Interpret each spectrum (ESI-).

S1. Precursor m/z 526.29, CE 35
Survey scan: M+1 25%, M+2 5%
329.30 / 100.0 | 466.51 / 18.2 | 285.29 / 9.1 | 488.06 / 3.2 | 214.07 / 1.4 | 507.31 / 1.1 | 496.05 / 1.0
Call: Ion formula probably C27H45NO7P-. The call may need more than this one scan. RT 4901 s.

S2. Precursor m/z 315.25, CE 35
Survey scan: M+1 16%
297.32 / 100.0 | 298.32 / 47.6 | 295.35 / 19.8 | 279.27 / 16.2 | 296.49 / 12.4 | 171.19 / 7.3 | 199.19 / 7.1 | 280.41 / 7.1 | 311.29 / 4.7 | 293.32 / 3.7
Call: Ion formula probably C18H35O4-. The call may need more than this one scan. RT 4904 s.

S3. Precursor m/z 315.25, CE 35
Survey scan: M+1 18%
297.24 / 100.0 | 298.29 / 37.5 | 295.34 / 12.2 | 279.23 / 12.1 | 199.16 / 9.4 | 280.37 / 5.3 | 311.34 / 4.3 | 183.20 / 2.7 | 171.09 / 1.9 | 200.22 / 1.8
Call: Ion formula probably C18H35O4-. The call may need more than this one scan. RT 4911 s.

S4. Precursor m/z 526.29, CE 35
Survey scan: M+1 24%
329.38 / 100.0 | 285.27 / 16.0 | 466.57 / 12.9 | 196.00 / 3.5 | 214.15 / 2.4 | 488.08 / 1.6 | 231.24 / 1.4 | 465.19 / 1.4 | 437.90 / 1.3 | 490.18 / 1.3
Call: Ion formula probably C27H45NO7P-. The call may need more than this one scan. RT 4937 s.

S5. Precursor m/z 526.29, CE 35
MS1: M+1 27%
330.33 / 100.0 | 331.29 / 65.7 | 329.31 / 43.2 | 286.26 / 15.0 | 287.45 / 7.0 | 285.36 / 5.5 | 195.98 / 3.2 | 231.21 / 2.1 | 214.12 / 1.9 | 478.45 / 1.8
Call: Ion formula probably C27H45NO7P-. The call may need more than this one scan. (p = 0.77). RT 4951 s.

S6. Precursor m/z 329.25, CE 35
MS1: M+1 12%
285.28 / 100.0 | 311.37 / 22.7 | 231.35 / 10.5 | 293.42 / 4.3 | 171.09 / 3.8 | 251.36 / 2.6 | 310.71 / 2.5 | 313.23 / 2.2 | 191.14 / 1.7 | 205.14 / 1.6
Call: Ion formula probably C22H33O2-. The call may need more than this one scan. RT 4952 s.

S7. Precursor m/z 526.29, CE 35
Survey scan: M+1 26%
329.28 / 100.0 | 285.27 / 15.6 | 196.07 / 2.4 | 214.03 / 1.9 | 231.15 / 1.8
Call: Ion formula probably C27H45NO7P-. The call may need more than this one scan. RT 4963 s.

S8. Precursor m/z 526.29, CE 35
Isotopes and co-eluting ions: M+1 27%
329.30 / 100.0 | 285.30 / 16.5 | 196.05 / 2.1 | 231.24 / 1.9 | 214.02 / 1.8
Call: Ion formula probably C27H45NO7P-. The call may need more than this one scan. (p = 0.76). RT 4966 s.

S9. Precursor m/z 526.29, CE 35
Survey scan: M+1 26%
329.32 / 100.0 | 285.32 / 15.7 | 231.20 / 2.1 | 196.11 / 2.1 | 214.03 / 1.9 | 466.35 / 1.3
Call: Ion formula probably C27H45NO7P-. The call may need more than this one scan. RT 4968 s.

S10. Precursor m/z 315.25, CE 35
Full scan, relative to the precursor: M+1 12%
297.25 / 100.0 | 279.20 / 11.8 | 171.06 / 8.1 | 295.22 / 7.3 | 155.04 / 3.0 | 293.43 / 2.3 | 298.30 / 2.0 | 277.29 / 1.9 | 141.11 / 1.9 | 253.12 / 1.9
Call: Ion formula probably C18H35O4-. The call may need more than this one scan. RT 4974 s.

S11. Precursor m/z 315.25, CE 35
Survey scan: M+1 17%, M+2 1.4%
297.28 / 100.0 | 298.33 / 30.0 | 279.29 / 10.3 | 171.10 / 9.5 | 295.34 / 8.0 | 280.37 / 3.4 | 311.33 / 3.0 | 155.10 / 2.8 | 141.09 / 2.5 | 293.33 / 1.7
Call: Ion formula probably C18H35O4-. The call may need more than this one scan. RT 4979 s.

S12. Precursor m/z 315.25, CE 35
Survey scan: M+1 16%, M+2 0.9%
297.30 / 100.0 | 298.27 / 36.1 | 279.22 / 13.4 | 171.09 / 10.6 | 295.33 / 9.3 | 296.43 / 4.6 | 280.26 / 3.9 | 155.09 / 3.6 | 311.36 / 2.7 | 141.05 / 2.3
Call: Ion formula probably C18H35O4-. The call may need more than this one scan. RT 4981 s.

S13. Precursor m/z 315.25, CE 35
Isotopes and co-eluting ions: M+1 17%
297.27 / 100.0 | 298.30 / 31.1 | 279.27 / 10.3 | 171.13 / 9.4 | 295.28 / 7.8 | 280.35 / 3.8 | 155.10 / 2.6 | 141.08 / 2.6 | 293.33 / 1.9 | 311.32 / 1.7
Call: Ion formula probably C18H35O4-. The call may need more than this one scan. RT 4983 s.

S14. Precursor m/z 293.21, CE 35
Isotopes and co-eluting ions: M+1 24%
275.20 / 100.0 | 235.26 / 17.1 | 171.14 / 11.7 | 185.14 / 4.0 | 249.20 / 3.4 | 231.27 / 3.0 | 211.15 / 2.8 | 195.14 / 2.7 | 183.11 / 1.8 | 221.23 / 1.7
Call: Ion formula probably C18H29O3-. The call may need more than this one scan. RT 4984 s.

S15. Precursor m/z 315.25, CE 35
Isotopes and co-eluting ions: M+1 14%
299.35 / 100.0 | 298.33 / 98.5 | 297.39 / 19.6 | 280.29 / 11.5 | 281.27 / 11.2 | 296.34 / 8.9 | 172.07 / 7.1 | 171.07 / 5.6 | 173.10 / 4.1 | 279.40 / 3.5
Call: Ion formula probably C18H35O4-. The call may need more than this one scan. RT 4991 s.

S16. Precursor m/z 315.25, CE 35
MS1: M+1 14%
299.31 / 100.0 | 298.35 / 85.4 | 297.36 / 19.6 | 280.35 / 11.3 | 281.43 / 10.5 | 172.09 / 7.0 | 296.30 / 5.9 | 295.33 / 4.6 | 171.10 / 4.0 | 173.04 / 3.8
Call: Ion formula probably C18H35O4-. The call may need more than this one scan. RT 4996 s.

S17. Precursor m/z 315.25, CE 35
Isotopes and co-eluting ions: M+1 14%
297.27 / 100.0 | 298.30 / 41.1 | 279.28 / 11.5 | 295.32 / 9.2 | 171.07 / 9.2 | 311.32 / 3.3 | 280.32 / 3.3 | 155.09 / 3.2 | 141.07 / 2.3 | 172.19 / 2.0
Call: Ion formula probably C18H35O4-. The call may need more than this one scan. RT 5004 s.

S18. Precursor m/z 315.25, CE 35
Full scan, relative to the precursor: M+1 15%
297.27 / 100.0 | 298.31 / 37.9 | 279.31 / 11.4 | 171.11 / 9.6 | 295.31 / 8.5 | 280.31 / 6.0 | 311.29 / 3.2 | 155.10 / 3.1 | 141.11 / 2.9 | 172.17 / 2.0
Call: Ion formula probably C18H35O4-. The call may need more than this one scan. RT 5006 s.

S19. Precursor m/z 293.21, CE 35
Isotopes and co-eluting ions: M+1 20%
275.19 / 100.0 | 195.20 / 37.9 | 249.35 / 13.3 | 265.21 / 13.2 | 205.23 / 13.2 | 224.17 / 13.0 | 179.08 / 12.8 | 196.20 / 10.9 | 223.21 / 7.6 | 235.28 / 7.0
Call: Ion formula probably C18H29O3-. The call may need more than this one scan. RT 5007 s.

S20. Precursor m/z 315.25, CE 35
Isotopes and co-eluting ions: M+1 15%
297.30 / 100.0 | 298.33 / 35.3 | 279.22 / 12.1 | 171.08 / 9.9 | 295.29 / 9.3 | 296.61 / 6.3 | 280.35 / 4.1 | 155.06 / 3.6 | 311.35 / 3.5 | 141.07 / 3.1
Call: Ion formula probably C18H35O4-. The call may need more than this one scan. RT 5009 s.

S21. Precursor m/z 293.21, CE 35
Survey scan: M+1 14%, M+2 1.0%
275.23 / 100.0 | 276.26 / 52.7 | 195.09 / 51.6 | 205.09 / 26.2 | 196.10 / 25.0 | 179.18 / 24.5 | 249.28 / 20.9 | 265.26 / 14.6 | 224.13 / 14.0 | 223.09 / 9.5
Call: Ion formula probably C18H29O3-. The call may need more than this one scan. RT 5014 s.

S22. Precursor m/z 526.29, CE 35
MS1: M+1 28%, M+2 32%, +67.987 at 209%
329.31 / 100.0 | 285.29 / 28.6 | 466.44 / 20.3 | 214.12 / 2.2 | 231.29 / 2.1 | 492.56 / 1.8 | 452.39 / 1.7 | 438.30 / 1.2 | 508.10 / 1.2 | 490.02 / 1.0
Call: Ion formula probably C27H45NO7P-. The call may need more than this one scan. (p = 0.77). RT 5031 s.

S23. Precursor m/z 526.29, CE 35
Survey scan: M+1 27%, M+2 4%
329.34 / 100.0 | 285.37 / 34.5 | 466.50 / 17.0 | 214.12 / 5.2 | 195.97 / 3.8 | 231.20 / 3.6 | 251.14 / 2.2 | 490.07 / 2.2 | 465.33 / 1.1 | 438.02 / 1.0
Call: Ion formula probably C27H45NO7P-. The call may need more than this one scan. RT 5093 s.

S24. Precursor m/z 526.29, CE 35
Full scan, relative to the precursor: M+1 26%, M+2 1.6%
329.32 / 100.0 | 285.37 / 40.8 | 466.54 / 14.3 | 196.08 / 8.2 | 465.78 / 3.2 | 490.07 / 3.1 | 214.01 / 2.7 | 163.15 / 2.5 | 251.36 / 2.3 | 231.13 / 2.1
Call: Ion formula probably C27H45NO7P-. The call may need more than this one scan. (p = 0.79). RT 5096 s.

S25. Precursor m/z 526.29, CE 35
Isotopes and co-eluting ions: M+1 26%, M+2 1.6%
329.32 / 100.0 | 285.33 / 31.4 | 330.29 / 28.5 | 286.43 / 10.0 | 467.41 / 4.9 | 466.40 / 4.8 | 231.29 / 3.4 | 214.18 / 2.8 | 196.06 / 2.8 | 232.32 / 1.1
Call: Ion formula probably C27H45NO7P-. The call may need more than this one scan. (p = 0.77). RT 5097 s.

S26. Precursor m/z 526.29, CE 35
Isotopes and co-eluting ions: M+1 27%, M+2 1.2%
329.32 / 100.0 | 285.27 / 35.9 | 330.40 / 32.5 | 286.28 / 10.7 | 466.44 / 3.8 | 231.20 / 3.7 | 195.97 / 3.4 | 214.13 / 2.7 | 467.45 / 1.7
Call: Ion formula probably C27H45NO7P-. The call may need more than this one scan. (p = 0.76). RT 5098 s.

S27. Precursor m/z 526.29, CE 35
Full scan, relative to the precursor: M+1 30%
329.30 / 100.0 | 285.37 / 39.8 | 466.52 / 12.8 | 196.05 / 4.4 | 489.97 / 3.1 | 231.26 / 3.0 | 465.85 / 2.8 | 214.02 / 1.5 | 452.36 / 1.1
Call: Ion formula probably C27H45NO7P-. The call may need more than this one scan. RT 5119 s.

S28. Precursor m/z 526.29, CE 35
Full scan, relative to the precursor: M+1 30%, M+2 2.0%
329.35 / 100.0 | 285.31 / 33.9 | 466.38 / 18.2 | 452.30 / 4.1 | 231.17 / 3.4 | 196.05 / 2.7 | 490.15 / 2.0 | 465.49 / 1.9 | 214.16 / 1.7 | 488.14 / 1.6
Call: Ion formula probably C27H45NO7P-. The call may need more than this one scan. RT 5121 s.

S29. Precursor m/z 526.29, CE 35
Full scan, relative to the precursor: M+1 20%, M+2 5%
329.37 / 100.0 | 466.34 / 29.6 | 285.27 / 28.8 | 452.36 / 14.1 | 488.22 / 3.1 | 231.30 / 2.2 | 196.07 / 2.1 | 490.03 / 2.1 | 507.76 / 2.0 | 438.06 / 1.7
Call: Ion formula probably C27H45NO7P-. The call may need more than this one scan. RT 5124 s.

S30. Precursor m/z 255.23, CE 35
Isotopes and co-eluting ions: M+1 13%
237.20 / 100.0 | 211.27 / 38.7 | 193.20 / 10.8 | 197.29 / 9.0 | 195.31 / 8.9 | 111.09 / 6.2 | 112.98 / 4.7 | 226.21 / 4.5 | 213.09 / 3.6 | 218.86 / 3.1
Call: Ion formula probably C16H31O2-. The call may need more than this one scan. RT 5135 s.

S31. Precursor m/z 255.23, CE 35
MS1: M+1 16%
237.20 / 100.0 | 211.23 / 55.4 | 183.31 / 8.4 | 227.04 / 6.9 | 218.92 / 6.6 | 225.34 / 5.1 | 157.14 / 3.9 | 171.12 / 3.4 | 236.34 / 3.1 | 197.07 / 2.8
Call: Ion formula probably C16H31O2-. The call may need more than this one scan. RT 5139 s.

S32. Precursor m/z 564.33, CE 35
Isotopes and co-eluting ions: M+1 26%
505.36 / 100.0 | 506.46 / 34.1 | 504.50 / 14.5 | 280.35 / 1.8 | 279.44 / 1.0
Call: Ion formula probably C27H51NO9P-. The call may need more than this one scan. RT 5190 s.

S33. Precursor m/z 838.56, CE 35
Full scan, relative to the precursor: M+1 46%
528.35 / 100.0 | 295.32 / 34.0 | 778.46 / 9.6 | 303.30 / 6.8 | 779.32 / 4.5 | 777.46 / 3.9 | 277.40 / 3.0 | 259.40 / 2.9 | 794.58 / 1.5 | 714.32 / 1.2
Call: Ion formula probably C46H81NO10P-. RT 5214 s.

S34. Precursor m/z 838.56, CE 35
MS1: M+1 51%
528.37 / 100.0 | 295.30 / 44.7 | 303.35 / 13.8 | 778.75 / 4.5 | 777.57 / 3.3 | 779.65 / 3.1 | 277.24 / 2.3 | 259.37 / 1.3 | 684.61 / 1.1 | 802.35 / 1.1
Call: Ion formula probably C46H81NO10P-. RT 5218 s.

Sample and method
Listed for the study as a whole: food metagenome, blank sample
Acquired on: LTQ-FT (Thermo Fisher Scientific)
Sample: food: Pork hum; organism: food metagenome
Title: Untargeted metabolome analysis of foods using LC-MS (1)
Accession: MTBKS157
